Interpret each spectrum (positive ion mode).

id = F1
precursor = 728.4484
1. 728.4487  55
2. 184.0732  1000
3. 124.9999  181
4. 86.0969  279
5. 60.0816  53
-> A weak lead: PS 32:4, C38H66NO10P, [M+H]+. Estimated probability 0.67. Energy setting: 27.5.
Fragment ions: 728.4487 C38H67NO10P+ (precursor); 184.0732 C5H15NO4P+; 124.9999 C2H6O4P+; 86.0969 C5H12N+; 60.0816 C3H10N+

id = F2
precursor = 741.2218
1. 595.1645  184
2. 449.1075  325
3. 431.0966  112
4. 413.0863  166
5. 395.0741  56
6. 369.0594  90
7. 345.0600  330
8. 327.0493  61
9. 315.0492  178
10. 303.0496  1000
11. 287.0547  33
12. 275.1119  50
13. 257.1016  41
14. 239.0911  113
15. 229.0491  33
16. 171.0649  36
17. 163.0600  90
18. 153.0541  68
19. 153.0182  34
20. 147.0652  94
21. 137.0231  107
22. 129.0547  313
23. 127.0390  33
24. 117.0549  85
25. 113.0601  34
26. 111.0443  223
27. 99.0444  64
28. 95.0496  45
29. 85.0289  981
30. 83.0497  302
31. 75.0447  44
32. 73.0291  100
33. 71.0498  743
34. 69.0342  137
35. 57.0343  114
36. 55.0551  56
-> Tentatively CC1OC(OC2C(C)OC(Oc3c(-c4ccc(O)c(O)c4)oc4cc(O)cc(O)c4c3=O)C(OC3OC(C)C(O)C(O)C3O)C2O)C(O)C(O)C1O or a related isomer (C33H40O19, [M+H]+). Likely class: Flavonoids. Estimated probability 0.52. Energy setting: 27.5.
Fragment ions: 595.1645 C27H31O15+; 449.1075 C21H21O11+; 431.0966 C21H19O10+; 413.0863 C21H17O9+; 369.0594 C19H13O8+; 345.0600 C17H13O8+; 327.0493 C17H11O7+; 315.0492 C16H11O7+; 303.0496 C15H11O7+; 275.1119 C12H19O7+; 257.1016 C12H17O6+; 239.0911 C12H15O5+; 163.0600 C6H11O5+; 153.0541 C8H9O3+; 147.0652 C6H11O4+; 137.0231 C7H5O3+; 129.0547 C6H9O3+; 117.0549 C5H9O3+; 111.0443 C6H7O2+; 99.0444 C5H7O2+; 95.0496 C6H7O+; 85.0289 C4H5O2+; 83.0497 C5H7O+; 75.0447 C3H7O2+; 73.0291 C3H5O2+; 71.0498 C4H7O+; 69.0342 C4H5O+; 57.0343 C3H5O+; 55.0551 C4H7+

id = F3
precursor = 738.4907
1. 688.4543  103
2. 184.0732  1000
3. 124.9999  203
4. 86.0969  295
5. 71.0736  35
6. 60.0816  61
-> Candidate ion formulas, none certain: C37H73NO11P+ (score 0.56, explains 86%); C42H69NNaO8+ (score 0.08, explains 86%). If C37H73NO11P+: main product ions: 688.4543 C36H67NO9P+, 184.0732 C5H15NO4P+, 124.9999 C2H6O4P+, 86.0969 C5H12N+, 60.0816 C3H10N+. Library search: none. Energy setting: 27.5.

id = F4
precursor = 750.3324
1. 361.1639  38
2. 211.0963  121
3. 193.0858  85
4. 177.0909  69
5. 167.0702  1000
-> Candidate ion formulas, none certain: C37H52NO15+ (score 0.63, explains 94%). If right, neutral C37H48O15, [M+NH4]+. If C37H52NO15+: fragment formulas: 211.0963 C11H15O4+, 193.0858 C11H13O3+, 177.0909 C11H13O2+, 167.0702 C9H11O3+. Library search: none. Energy setting: 27.5.

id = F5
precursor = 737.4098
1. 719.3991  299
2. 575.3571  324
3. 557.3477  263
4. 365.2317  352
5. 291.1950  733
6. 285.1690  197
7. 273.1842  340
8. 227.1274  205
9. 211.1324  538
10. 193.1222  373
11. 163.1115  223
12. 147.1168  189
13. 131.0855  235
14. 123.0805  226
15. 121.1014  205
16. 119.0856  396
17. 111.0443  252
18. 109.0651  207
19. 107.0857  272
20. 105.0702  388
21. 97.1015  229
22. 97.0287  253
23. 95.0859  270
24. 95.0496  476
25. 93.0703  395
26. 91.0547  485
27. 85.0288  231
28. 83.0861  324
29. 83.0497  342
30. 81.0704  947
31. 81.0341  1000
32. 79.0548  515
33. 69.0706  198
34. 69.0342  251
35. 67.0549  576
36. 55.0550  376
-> Best ion formula, uncertain: C39H61O13+. Estimated probability 0.89. Energy setting: 27.5.
Fragment ions: 719.3991 C39H59O12+; 575.3571 C33H51O8+; 557.3477 C33H49O7+; 365.2317 C21H33O5+; 291.1950 C18H27O3+; 285.1690 C15H25O5+; 273.1842 C18H25O2+; 227.1274 C12H19O4+; 211.1324 C12H19O3+; 193.1222 C12H17O2+; 163.1115 C11H15O+; 147.1168 C11H15+; 131.0855 C10H11+; 123.0805 C8H11O+; 121.1014 C9H13+; 119.0856 C9H11+; 111.0443 C6H7O2+; 109.0651 C7H9O+; 107.0857 C8H11+; 105.0702 C8H9+; 97.1015 C7H13+; 97.0287 C5H5O2+; 95.0859 C7H11+; 95.0496 C6H7O+; 93.0703 C7H9+; 91.0547 C7H7+; 85.0288 C4H5O2+; 83.0861 C6H11+; 83.0497 C5H7O+; 81.0704 C6H9+; 81.0341 C5H5O+; 79.0548 C6H7+; 69.0706 C5H9+; 69.0342 C4H5O+; 67.0549 C5H7+; 55.0550 C4H7+

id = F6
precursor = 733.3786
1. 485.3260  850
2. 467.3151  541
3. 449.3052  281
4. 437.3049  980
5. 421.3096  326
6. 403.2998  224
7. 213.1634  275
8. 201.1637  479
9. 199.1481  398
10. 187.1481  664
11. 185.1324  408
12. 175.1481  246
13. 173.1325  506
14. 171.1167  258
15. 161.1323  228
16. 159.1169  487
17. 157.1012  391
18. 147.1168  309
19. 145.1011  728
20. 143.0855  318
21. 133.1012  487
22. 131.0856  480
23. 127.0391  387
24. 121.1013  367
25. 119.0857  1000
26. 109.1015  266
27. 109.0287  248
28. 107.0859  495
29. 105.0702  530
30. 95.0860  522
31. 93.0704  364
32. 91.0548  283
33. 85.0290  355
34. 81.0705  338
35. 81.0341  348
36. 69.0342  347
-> Likely formula C39H56O13 ([M+H]+, ion C39H57O13+). Estimated probability 0.77. Energy setting: 27.5.
Fragment ions: 485.3260 C30H45O5+; 467.3151 C30H43O4+; 449.3052 C30H41O3+; 437.3049 C29H41O3+; 421.3096 C29H41O2+; 403.2998 C29H39O+; 213.1634 C16H21+; 201.1637 C15H21+; 199.1481 C15H19+; 187.1481 C14H19+; 185.1324 C14H17+; 175.1481 C13H19+; 173.1325 C13H17+; 171.1167 C13H15+; 161.1323 C12H17+; 159.1169 C12H15+; 157.1012 C12H13+; 147.1168 C11H15+; 145.1011 C11H13+; 143.0855 C11H11+; 133.1012 C10H13+; 131.0856 C10H11+; 127.0391 C6H7O3+; 121.1013 C9H13+; 119.0857 C9H11+; 109.1015 C8H13+; 109.0287 C6H5O2+; 107.0859 C8H11+; 105.0702 C8H9+; 95.0860 C7H11+; 93.0704 C7H9+; 91.0548 C7H7+; 85.0290 C4H5O2+; 81.0705 C6H9+; 81.0341 C5H5O+; 69.0342 C4H5O+

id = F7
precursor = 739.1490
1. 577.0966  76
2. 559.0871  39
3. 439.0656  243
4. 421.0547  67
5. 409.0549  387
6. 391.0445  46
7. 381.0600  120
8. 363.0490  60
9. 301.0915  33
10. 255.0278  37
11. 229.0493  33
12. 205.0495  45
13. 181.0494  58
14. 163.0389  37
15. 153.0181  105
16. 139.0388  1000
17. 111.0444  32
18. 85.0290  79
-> Candidate ion formulas, none certain: C35H31O18+ (score 0.89, explains 94%). If right, neutral C35H30O18, [M+H]+. If C35H31O18+: assigned ions: 577.0966 C29H21O13+, 439.0656 C22H15O10+, 421.0547 C22H13O9+, 409.0549 C21H13O9+, 391.0445 C21H11O8+, 381.0600 C20H13O8+, 363.0490 C20H11O7+, 205.0495 C11H9O4+, 181.0494 C9H9O4+, 153.0181 C7H5O4+, 139.0388 C7H7O3+, 85.0290 C4H5O2+. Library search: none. Energy setting: 27.5.

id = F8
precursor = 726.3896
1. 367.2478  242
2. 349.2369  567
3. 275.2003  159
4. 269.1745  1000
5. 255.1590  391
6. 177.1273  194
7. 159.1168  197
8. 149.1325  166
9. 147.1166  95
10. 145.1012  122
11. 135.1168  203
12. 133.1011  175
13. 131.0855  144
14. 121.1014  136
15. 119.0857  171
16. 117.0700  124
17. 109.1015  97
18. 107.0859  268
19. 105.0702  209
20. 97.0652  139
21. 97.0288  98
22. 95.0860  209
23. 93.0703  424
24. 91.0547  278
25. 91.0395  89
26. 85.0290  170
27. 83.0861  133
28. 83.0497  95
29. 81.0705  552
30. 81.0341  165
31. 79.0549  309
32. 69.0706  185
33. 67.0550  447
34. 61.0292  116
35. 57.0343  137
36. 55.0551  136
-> Candidate ion formulas, none certain: C33H60NO16+ (score 0.83, explains 85%). If right, neutral C33H56O16, [M+NH4]+. If C33H60NO16+: fragment formulas: 367.2478 C21H35O5+, 349.2369 C21H33O4+, 275.2003 C18H27O2+, 269.1745 C15H25O4+, 255.1590 C14H23O4+, 177.1273 C12H17O+, 159.1168 C12H15+, 149.1325 C11H17+, 147.1166 C11H15+, 145.1012 C11H13+, 135.1168 C10H15+, 133.1011 C10H13+, 131.0855 C10H11+, 121.1014 C9H13+, 119.0857 C9H11+, 117.0700 C9H9+, 109.1015 C8H13+, 107.0859 C8H11+, 105.0702 C8H9+, 97.0652 C6H9O+, 97.0288 C5H5O2+, 95.0860 C7H11+, 93.0703 C7H9+, 91.0547 C7H7+, 91.0395 C3H7O3+, 85.0290 C4H5O2+, 83.0861 C6H11+, 83.0497 C5H7O+, 81.0705 C6H9+, 81.0341 C5H5O+, 79.0549 C6H7+, 69.0706 C5H9+, 67.0550 C5H7+, 61.0292 C2H5O2+, 57.0343 C3H5O+, 55.0551 C4H7+. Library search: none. Energy setting: 27.5.

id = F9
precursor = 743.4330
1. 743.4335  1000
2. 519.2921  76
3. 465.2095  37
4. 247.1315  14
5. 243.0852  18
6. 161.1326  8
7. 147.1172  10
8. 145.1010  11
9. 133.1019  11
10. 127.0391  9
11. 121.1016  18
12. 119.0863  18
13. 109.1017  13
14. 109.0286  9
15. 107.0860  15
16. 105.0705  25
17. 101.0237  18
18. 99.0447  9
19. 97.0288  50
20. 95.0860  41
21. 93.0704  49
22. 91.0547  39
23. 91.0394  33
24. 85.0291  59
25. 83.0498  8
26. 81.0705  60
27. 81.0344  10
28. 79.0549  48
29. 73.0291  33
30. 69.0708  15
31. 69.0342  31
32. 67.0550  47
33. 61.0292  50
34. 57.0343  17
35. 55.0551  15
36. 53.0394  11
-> By mass alone: 161.1326 C12H17+, 147.1172 C11H15+, 145.1010 C11H13+, 127.0391 C6H7O3+, 121.1016 C9H13+, 109.1017 C8H13+, 109.0286 C6H5O2+, 107.0860 C8H11+, 105.0705 C8H9+, 101.0237 C4H5O3+, 97.0288 C5H5O2+, 95.0860 C7H11+, 93.0704 C7H9+, 91.0547 C7H7+, 91.0394 C3H7O3+. Commonly read as 91.0547 (benzyl or tropylium), though other structures fit. No formula scored well. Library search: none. Energy setting: 27.5.

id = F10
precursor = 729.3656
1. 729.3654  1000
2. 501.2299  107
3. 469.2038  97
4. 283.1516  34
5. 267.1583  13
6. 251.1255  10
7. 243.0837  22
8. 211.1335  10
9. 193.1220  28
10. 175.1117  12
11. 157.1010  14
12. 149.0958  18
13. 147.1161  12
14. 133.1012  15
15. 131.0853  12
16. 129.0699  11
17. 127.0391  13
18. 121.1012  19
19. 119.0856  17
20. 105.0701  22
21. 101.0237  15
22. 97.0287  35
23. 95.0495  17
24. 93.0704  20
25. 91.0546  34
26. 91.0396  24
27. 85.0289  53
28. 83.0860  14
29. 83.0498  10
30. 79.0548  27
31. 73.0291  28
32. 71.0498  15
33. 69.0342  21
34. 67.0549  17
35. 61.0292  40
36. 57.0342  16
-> By mass alone: 157.1010 C12H13+, 149.0958 C10H13O+, 133.1012 C10H13+, 131.0853 C10H11+, 129.0699 C10H9+, 127.0391 C6H7O3+, 121.1012 C9H13+, 119.0856 C9H11+, 105.0701 C8H9+, 101.0237 C4H5O3+, 97.0287 C5H5O2+, 95.0495 C6H7O+, 93.0704 C7H9+, 91.0546 C7H7+, 91.0396 C3H7O3+, 85.0289 C4H5O2+, 83.0860 C6H11+, 83.0498 C5H7O+, 79.0548 C6H7+. Commonly read as 91.0546 (benzyl or tropylium), though other structures fit. Candidate ion formulas, none certain: C34H58NaO15+ (score 0.31, explains 82%). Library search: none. Energy setting: 27.5.

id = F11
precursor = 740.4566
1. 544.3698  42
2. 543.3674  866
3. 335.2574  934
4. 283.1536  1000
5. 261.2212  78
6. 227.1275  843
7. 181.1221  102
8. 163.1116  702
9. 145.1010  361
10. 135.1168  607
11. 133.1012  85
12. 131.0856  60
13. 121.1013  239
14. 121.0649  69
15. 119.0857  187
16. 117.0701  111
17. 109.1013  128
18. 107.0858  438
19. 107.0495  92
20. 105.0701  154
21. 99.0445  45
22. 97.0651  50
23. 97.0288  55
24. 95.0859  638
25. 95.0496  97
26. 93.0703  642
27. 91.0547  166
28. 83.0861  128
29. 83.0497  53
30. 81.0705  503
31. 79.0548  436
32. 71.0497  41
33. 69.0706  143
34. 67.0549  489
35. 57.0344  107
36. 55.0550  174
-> Best ion formula, uncertain: C39H66NO12+. Estimated probability 0.64. Energy setting: 27.5.
Fragment ions: 543.3674 C33H51O6+; 335.2574 C21H35O3+; 283.1536 C15H23O5+; 261.2212 C18H29O+; 227.1275 C12H19O4+; 181.1221 C11H17O2+; 163.1116 C11H15O+; 145.1010 C11H13+; 135.1168 C10H15+; 133.1012 C10H13+; 131.0856 C10H11+; 121.1013 C9H13+; 121.0649 C8H9O+; 119.0857 C9H11+; 117.0701 C9H9+; 109.1013 C8H13+; 107.0858 C8H11+; 107.0495 C7H7O+; 105.0701 C8H9+; 99.0445 C5H7O2+; 97.0651 C6H9O+; 97.0288 C5H5O2+; 95.0859 C7H11+; 95.0496 C6H7O+; 93.0703 C7H9+; 91.0547 C7H7+; 83.0861 C6H11+; 83.0497 C5H7O+; 81.0705 C6H9+; 79.0548 C6H7+; 71.0497 C4H7O+; 69.0706 C5H9+; 67.0549 C5H7+; 57.0344 C3H5O+; 55.0550 C4H7+

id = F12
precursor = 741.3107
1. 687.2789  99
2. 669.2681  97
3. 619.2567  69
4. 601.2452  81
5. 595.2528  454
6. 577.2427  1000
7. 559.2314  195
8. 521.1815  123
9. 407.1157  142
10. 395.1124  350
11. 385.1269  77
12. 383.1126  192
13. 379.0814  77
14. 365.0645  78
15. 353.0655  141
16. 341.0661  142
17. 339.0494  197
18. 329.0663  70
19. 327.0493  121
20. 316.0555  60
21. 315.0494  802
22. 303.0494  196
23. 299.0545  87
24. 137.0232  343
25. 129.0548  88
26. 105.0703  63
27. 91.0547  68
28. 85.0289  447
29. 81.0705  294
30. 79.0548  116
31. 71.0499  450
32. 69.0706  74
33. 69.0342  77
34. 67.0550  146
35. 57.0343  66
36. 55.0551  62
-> Best ion formula, uncertain: C39H49O14+. Estimated probability 0.59. Energy setting: 27.5.
Fragment ions: 687.2789 C39H43O11+; 669.2681 C39H41O10+; 595.2528 C33H39O10+; 577.2427 C33H37O9+; 559.2314 C33H35O8+; 521.1815 C29H29O9+; 395.1124 C22H19O7+; 383.1126 C21H19O7+; 379.0814 C21H15O7+; 365.0645 C20H13O7+; 353.0655 C19H13O7+; 341.0661 C18H13O7+; 339.0494 C18H11O7+; 329.0663 C17H13O7+; 327.0493 C17H11O7+; 315.0494 C16H11O7+; 303.0494 C15H11O7+; 299.0545 C16H11O6+; 137.0232 C7H5O3+; 129.0548 C6H9O3+; 105.0703 C8H9+; 91.0547 C7H7+; 85.0289 C4H5O2+; 81.0705 C6H9+; 79.0548 C6H7+; 71.0499 C4H7O+; 69.0706 C5H9+; 69.0342 C4H5O+; 67.0550 C5H7+; 57.0343 C3H5O+; 55.0551 C4H7+

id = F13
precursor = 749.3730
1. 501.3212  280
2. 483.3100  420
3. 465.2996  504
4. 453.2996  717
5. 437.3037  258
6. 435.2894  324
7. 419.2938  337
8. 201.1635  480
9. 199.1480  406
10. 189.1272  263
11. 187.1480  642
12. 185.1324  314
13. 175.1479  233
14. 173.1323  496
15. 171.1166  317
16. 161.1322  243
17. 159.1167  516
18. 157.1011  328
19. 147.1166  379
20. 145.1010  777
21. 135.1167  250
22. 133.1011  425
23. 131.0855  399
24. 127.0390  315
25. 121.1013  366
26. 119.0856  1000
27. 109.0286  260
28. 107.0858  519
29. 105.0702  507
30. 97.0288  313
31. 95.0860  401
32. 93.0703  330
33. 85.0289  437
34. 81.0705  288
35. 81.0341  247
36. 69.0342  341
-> Best ion formula, uncertain: C39H57O14+. Estimated probability 0.53. Energy setting: 27.5.
Fragment ions: 501.3212 C30H45O6+; 483.3100 C30H43O5+; 465.2996 C30H41O4+; 453.2996 C29H41O4+; 437.3037 C29H41O3+; 435.2894 C29H39O3+; 419.2938 C29H39O2+; 201.1635 C15H21+; 199.1480 C15H19+; 189.1272 C13H17O+; 187.1480 C14H19+; 185.1324 C14H17+; 175.1479 C13H19+; 173.1323 C13H17+; 171.1166 C13H15+; 161.1322 C12H17+; 159.1167 C12H15+; 157.1011 C12H13+; 147.1166 C11H15+; 145.1010 C11H13+; 135.1167 C10H15+; 133.1011 C10H13+; 131.0855 C10H11+; 127.0390 C6H7O3+; 121.1013 C9H13+; 119.0856 C9H11+; 109.0286 C6H5O2+; 107.0858 C8H11+; 105.0702 C8H9+; 97.0288 C5H5O2+; 95.0860 C7H11+; 93.0703 C7H9+; 85.0289 C4H5O2+; 81.0705 C6H9+; 81.0341 C5H5O+; 69.0342 C4H5O+

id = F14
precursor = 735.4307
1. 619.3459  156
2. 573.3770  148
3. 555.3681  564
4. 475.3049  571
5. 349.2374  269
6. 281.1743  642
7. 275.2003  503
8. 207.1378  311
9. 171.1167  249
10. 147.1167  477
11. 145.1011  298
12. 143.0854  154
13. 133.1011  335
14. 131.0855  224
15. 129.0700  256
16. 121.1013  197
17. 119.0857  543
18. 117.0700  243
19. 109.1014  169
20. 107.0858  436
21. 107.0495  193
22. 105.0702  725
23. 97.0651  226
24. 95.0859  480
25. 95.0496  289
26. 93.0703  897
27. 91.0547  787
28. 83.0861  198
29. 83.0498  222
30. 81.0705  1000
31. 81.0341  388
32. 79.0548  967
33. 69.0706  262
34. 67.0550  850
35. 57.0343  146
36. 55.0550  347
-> Losses from the precursor: C6H12O6 to 555.3681. Candidate ion formulas, none certain: C40H63O12+ (score 0.67, explains 86%). If right, neutral C40H62O12, [M+H]+. If C40H63O12+: fragments: 619.3459 C34H51O10+, 573.3770 C34H53O7+, 555.3681 C34H51O6+, 475.3049 C28H43O6+, 349.2374 C21H33O4+, 281.1743 C16H25O4+, 275.2003 C18H27O2+, 207.1378 C13H19O2+, 171.1167 C13H15+, 147.1167 C11H15+, 145.1011 C11H13+, 143.0854 C11H11+, 133.1011 C10H13+, 131.0855 C10H11+, 129.0700 C10H9+, 121.1013 C9H13+, 119.0857 C9H11+, 117.0700 C9H9+, 109.1014 C8H13+, 107.0858 C8H11+, 107.0495 C7H7O+, 105.0702 C8H9+, 97.0651 C6H9O+, 95.0859 C7H11+, 95.0496 C6H7O+, 93.0703 C7H9+, 91.0547 C7H7+, 83.0861 C6H11+, 83.0498 C5H7O+, 81.0705 C6H9+, 81.0341 C5H5O+, 79.0548 C6H7+, 69.0706 C5H9+, 67.0550 C5H7+, 57.0343 C3H5O+, 55.0550 C4H7+. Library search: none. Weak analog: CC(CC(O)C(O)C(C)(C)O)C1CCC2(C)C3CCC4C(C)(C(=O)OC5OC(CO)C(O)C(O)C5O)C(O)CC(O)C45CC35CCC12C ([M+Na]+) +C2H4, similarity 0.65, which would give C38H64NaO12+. Energy setting: 27.5.

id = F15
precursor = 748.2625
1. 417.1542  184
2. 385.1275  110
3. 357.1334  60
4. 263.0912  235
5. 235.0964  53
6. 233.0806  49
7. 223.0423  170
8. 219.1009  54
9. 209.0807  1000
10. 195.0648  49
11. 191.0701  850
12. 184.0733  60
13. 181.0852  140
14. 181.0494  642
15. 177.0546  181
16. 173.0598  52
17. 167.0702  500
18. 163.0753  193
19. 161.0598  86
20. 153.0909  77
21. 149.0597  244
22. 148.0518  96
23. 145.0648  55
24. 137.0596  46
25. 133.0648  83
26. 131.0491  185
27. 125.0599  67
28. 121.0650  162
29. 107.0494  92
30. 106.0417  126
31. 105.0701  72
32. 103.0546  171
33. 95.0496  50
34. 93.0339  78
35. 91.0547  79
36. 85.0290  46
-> By mass alone: 125.0599 C7H9O2+, 121.0650 C8H9O+, 107.0494 C7H7O+, 105.0701 C8H9+, 103.0546 C8H7+, 93.0339 C6H5O+, 91.0547 C7H7+. Candidate ion formulas, none certain: C36H46NO14S+ (score 0.20, explains 96%); C32H46NO19+ (score 0.16, explains 96%). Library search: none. Energy setting: 27.5.

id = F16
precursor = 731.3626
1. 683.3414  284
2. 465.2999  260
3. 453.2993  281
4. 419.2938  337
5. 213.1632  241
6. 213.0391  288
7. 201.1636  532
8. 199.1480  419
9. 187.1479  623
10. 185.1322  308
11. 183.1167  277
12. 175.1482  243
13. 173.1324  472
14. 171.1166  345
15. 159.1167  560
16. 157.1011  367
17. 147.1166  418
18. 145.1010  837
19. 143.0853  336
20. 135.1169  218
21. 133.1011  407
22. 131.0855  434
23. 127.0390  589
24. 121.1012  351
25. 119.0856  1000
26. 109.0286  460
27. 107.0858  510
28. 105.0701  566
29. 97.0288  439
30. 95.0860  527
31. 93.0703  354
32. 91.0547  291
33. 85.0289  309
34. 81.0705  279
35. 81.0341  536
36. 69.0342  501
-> Candidate ion formulas, none certain: C39H55O13+ (score 0.78, explains 95%). If right, neutral C39H54O13, [M+H]+. If C39H55O13+: peaks explained: 683.3414 C38H51O11+, 465.2999 C30H41O4+, 453.2993 C29H41O4+, 419.2938 C29H39O2+, 213.1632 C16H21+, 213.0391 C9H9O6+, 201.1636 C15H21+, 199.1480 C15H19+, 187.1479 C14H19+, 185.1322 C14H17+, 183.1167 C14H15+, 175.1482 C13H19+, 173.1324 C13H17+, 171.1166 C13H15+, 159.1167 C12H15+, 157.1011 C12H13+, 147.1166 C11H15+, 145.1010 C11H13+, 143.0853 C11H11+, 135.1169 C10H15+, 133.1011 C10H13+, 131.0855 C10H11+, 127.0390 C6H7O3+, 121.1012 C9H13+, 119.0856 C9H11+, 109.0286 C6H5O2+, 107.0858 C8H11+, 105.0701 C8H9+, 97.0288 C5H5O2+, 95.0860 C7H11+, 93.0703 C7H9+, 91.0547 C7H7+, 85.0289 C4H5O2+, 81.0705 C6H9+, 81.0341 C5H5O+, 69.0342 C4H5O+. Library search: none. Energy setting: 27.5.
